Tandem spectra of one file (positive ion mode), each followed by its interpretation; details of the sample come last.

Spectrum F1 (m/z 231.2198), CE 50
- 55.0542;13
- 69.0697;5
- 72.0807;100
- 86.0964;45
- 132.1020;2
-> Fragments with one fitting formula: 86.0964 C5H12N+, 72.0807 C4H10N+. Formula: undetermined. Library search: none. The spectrum may be mixed. Elutes at 219 s.

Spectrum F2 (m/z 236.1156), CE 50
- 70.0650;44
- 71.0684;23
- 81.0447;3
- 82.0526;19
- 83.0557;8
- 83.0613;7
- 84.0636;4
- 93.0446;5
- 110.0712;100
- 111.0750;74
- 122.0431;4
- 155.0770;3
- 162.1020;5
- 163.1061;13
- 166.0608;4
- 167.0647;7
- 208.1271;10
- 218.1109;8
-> Fragments with one fitting formula: 162.1020 C9H12N3+, 110.0712 C5H8N3+, 70.0650 C4H8N+. Formula: undetermined. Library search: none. The spectrum may be mixed. Elutes at 219 s.

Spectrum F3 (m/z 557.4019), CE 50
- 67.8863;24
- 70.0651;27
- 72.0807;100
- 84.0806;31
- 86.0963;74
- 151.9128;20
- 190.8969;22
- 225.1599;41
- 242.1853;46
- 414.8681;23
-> Fragments with one fitting formula: 86.0963 C5H12N+, 84.0806 C5H10N+, 72.0807 C4H10N+, 70.0651 C4H8N+. Formula: undetermined. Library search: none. Elutes at 219 s.

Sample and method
Organism: Escherichia coli
Instrument: Thermo Orbitrap Exploris 240
Sample: time: 0 h; strain: clinical isolate; material: culture supernatant; dose: 4x MIC
Project: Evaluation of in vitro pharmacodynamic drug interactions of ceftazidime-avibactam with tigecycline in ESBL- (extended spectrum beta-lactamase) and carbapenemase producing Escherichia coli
